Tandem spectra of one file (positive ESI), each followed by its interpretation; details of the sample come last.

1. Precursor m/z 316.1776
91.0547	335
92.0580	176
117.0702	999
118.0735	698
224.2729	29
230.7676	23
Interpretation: Low-mass fragments fit 117.0702 C9H9+, 91.0547 C7H7+. Often a marker: 91.0547 (benzyl or tropylium); isomers are possible. It comes off at 730 s.

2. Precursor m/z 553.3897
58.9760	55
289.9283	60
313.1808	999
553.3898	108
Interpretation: The ion is C30H58NaO5S+. Another ion of the same compound would help confirm this. It comes off at 752 s.

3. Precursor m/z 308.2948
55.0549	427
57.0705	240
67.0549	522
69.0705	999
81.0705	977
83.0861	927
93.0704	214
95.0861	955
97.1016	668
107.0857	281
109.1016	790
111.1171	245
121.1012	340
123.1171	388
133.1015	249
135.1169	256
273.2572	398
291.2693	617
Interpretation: Precursor loses NH3 to 291.2693. Fragment formulas: 95.0861 C7H11+, 83.0861 C6H11+, 81.0705 C6H9+, 69.0705 C5H9+. Tentatively the lipid FA 20:2 amide (C20H37NO, [M+H]+). Estimated probability 0.59. It comes off at 760 s.

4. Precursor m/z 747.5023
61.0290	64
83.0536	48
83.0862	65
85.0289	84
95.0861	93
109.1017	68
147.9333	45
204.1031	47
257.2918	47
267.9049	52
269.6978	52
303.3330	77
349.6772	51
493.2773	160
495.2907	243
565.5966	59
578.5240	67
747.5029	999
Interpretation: Low-mass fragments fit 109.1017 C8H13+, 95.0861 C7H11+, 85.0289 C4H5O2+, 83.0862 C6H11+, 61.0290 C2H5O2+. It comes off at 718 s.

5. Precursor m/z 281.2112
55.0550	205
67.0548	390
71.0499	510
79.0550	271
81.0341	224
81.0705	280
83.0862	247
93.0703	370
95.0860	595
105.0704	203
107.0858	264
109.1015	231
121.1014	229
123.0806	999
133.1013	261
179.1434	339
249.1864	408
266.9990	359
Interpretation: Precursor loses CH4O to 249.1864. Fragments: 123.0806 C8H11O+, 95.0860 C7H11+, 71.0499 C4H7O+. The ion is C17H29O3+. Estimated probability 1.00. It comes off at 717 s.

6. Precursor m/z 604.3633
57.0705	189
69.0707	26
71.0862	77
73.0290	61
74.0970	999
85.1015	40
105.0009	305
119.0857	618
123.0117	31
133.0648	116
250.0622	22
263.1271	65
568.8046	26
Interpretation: Low-mass fragments fit 133.0648 C9H9O+, 119.0857 C9H11+, 74.0970 C4H12N+, 71.0862 C5H11+, 57.0705 C4H9+. It comes off at 749 s.

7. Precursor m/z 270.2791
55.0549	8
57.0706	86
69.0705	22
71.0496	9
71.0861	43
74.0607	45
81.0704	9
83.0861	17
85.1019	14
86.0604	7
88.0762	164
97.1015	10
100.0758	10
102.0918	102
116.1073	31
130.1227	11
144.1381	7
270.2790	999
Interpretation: Fragment formulas: 102.0918 C5H12NO+, 88.0762 C4H10NO+, 57.0706 C4H9+. Tentatively Heptadecanamide, CCCCCCCCCCCCCCCCC(N)=O or a related isomer (C17H35NO, [M+H]+). Likely class: Fatty Acyls. Estimated probability 0.59. It comes off at 766 s.
Possible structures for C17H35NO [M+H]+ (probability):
- 0.59 Heptadecanamide, CCCCCCCCCCCCCCCCC(N)=O
- 0.41 not listed

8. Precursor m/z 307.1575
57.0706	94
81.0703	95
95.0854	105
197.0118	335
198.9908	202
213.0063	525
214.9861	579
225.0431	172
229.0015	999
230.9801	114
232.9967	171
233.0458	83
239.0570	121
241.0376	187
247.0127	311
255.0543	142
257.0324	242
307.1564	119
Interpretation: Low-mass fragments fit 95.0854 C7H11+, 81.0703 C6H9+. It comes off at 717 s.

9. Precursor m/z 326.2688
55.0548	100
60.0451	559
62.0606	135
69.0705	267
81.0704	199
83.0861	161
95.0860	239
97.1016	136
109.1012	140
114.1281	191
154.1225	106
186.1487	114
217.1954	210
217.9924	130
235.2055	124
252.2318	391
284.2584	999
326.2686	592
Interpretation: Precursor loses C2H2O to 284.2584, C3H9NO2 to 235.2055. Fragments: 95.0860 C7H11+, 69.0705 C5H9+, 60.0451 C2H6NO+. The ion is C19H36NO3+. Estimated probability 0.98. It comes off at 745 s.

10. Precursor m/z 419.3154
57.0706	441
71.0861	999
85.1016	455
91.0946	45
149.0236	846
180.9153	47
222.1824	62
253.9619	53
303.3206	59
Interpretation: Ranked ion formulas (unconfirmed): C26H43O4+ (score 0.81, explains 59%). Top candidate: [M+H]+ of C26H42O4. If C26H43O4+: fragments: 149.0236 C8H5O3+, 85.1016 C6H13+, 71.0861 C5H11+, 57.0706 C4H9+. It comes off at 739 s.

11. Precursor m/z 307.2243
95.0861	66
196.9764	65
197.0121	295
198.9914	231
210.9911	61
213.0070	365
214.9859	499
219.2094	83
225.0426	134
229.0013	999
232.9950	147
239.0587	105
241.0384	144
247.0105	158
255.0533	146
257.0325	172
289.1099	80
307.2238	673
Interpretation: The ion is C17H32NaO3+. Another ion of the same compound would help confirm this. Some main peaks are unassigned, so the spectrum may be mixed. It comes off at 719 s.

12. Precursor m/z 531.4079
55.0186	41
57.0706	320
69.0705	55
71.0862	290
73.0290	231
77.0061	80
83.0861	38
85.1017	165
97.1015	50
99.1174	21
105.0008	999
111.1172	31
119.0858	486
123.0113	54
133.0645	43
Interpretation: Peaks explained: 119.0858 C9H11+, 105.0008 C3H5O2S+, 85.1017 C6H13+, 73.0290 C3H5O2+, 71.0862 C5H11+, 57.0706 C4H9+. [M+H]+ of C30H58O5S; probably CCCCCCCCCCCCOC(=O)CCSCCC(=O)OCCCCCCC(O)CCCCC or a near isomer. Likely class: Carboxylic acids and derivatives. Estimated probability 0.85. It comes off at 746 s.
Possible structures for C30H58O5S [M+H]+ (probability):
- 0.30 Didodecyl 3,3'-sulphinylbispropionate, CCCCCCCCCCCCOC(=O)CC[S+]([O-])CCC(=O)OCCCCCCCCCCCC
- 0.05 CCCCCCCCCCCCOC(=O)CCSCCC(=O)OCCCCCCC(O)CCCCC
- 0.04 CCCCCCCCCCCCOC(=O)CCSCC(O)C(=O)OCCCCCCCCCCCC
- 0.03 CC(C)CCCCCCCCCOC(=O)CC[S+]([O-])CCC(=O)OCCCCCCCCCC(C)C (in silico)
- 0.03 CCCCCCCCCCCCOC(=O)CCSCCC(=O)OCCCCCCCCCCCCO (in silico)
- 0.55 not listed

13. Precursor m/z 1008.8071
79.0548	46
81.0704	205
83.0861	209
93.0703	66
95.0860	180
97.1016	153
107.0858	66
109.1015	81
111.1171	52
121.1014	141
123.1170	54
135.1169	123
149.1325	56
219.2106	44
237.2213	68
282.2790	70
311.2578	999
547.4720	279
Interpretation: Low-mass fragments fit 121.1014 C9H13+, 97.1016 C7H13+, 95.0860 C7H11+, 83.0861 C6H11+, 81.0704 C6H9+. It comes off at 753 s.

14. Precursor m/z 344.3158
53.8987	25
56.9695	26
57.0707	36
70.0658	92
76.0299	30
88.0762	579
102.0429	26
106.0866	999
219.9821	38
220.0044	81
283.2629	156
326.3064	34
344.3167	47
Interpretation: Main product ions: 106.0866 C4H12NO2+, 88.0762 C4H10NO+, 70.0658 C4H8N+. [M+H]+ of C20H41NO3; probably N,N-bis(2-hydroxyethyl)hexadecanamide, CCCCCCCCCCCCCCCC(=O)N(CCO)CCO or a near isomer. Likely class: Fatty Acyls. Estimated probability 0.77. It comes off at 731 s.
Possible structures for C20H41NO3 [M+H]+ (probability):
- 0.77 N,N-bis(2-hydroxyethyl)hexadecanamide, CCCCCCCCCCCCCCCC(=O)N(CCO)CCO
- 0.23 not listed

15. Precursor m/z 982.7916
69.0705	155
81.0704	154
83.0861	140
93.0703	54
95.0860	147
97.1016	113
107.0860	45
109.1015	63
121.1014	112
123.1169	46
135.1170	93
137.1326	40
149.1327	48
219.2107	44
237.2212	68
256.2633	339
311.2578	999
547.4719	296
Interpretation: Low-mass fragments fit 97.1016 C7H13+, 95.0860 C7H11+, 83.0861 C6H11+, 81.0704 C6H9+, 69.0705 C5H9+. It comes off at 748 s.

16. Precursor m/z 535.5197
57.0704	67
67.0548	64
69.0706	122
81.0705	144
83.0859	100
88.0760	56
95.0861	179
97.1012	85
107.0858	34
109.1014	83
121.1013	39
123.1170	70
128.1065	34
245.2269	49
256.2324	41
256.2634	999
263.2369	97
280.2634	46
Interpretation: Low-mass fragments fit 97.1012 C7H13+, 95.0861 C7H11+, 83.0859 C6H11+, 81.0705 C6H9+, 69.0706 C5H9+. It comes off at 748 s.

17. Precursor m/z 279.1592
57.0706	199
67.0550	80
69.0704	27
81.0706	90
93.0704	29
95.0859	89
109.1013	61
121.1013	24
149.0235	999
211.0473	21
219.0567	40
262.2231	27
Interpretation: Assigned ions: 149.0235 C8H5O3+, 109.1013 C8H13+, 95.0859 C7H11+, 81.0706 C6H9+, 67.0550 C5H7+, 57.0706 C4H9+. Tentatively Dibutyl phthalate, CCCCOC(=O)c1ccccc1C(=O)OCCCC or a related isomer (C16H22O4, [M+H]+). Likely class: Benzene and substituted derivatives. Estimated probability 0.65. It comes off at 716 s.
Possible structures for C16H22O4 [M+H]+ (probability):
- 0.65 Dibutyl phthalate, CCCCOC(=O)c1ccccc1C(=O)OCCCC
- 0.08 Diisobutyl phthalate, CC(C)COC(=O)c1ccccc1C(=O)OCC(C)C
- 0.27 not listed

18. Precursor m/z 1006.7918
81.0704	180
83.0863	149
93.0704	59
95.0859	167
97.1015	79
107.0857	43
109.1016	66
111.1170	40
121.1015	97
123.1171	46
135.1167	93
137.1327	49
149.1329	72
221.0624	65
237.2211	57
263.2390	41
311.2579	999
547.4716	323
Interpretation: Low-mass fragments fit 149.1329 C11H17+, 121.1015 C9H13+, 97.1015 C7H13+, 95.0859 C7H11+, 81.0704 C6H9+. It comes off at 746 s.

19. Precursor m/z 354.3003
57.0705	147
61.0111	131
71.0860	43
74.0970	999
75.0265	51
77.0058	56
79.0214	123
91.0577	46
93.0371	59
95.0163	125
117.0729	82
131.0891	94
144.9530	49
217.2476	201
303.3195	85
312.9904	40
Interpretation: Assigned ions: 74.0970 C4H12N+, 57.0705 C4H9+. Best ion formula, uncertain: C21H40NO3+. Likely class: Fatty Acyls. Estimated probability 0.87. It comes off at 719 s.

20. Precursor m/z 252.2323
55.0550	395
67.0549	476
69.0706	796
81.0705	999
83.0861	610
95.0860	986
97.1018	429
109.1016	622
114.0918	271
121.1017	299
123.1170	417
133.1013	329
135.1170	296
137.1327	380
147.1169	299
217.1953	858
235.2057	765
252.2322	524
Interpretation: Precursor loses NH3 to 235.2057, H2O + NH3 to 217.1953. Fragment formulas: 235.2057 C16H27O+, 217.1953 C16H25+, 109.1016 C8H13+, 95.0860 C7H11+, 81.0705 C6H9+, 69.0706 C5H9+. Tentatively the lipid FA 16:2 amide (C16H29NO, [M+H]+). Estimated probability 0.55. It comes off at 710 s.

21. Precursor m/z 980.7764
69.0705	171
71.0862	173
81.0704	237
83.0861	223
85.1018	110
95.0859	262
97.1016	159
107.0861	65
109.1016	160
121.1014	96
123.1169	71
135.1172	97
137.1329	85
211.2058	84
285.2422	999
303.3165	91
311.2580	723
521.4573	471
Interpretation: Low-mass fragments fit 95.0859 C7H11+, 83.0861 C6H11+, 81.0704 C6H9+, 71.0862 C5H11+, 69.0705 C5H9+. It comes off at 737 s.

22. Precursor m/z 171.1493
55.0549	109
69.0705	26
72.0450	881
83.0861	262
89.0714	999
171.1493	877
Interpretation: C9H19N2O+; most likely C9H18N2O as [M+H]+. No structure assigned. Estimated probability 0.90. It comes off at 730 s.
Possible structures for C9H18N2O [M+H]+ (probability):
- 0.28 3-Cyclohexyl-1,1-dimethylurea, CN(C)C(=O)NC1CCCCC1
- 0.72 not listed

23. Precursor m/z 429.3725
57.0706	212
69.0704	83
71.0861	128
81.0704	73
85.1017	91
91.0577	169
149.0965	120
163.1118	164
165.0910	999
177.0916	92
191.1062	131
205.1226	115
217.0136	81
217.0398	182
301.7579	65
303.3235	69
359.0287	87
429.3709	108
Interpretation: Assigned ions: 165.0910 C10H13O2+, 163.1118 C11H15O+, 57.0706 C4H9+. Best ion formula, uncertain: C29H49O2+. Estimated probability 0.58. It comes off at 752 s.
Possible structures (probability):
- 0.14 Cc1c(C)c2c(c(C)c1O)C=CC(C)(CCCC(C)CCCC(C)CCCC(C)C)O2 as [M+H]+
- 0.09 Cc1c(C)c2c(c(C)c1O)CCC(C)(CCCC(C)CCCC(C)CCCC(C)(C)O)O2 as [M+H-H2O]+
- 0.77 not listed

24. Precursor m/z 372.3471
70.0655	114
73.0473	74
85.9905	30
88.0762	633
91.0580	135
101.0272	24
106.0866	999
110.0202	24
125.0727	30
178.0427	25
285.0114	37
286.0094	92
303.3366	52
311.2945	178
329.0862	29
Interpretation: [M+H]+ of C22H45NO3; probably N,N-bis(2-hydroxyethyl)octadecanamide, CCCCCCCCCCCCCCCCCC(=O)N(CCO)CCO or a near isomer. Likely class: Fatty Acyls. Estimated probability 0.75. It comes off at 764 s.
Possible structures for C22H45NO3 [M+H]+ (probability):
- 0.75 N,N-bis(2-hydroxyethyl)octadecanamide, CCCCCCCCCCCCCCCCCC(=O)N(CCO)CCO
- 0.25 not listed

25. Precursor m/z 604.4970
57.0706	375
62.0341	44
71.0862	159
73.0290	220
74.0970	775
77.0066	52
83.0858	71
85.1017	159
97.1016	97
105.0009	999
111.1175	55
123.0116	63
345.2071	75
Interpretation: Fragment formulas: 105.0009 C3H5O2S+, 97.1016 C7H13+, 85.1017 C6H13+, 73.0290 C3H5O2+, 71.0862 C5H11+, 57.0706 C4H9+. Best ion formula, uncertain: C34H70NO5S+. Estimated probability 0.64. It comes off at 744 s.

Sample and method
Organism: Pleurocapsa sp. PCC 7327
Acquired on: Q Exactive HF
This injection: method: C18 reverse phase, positive ESI, Q Exactive HF; extract: methanol-water (4:1); material: cell pellet
Data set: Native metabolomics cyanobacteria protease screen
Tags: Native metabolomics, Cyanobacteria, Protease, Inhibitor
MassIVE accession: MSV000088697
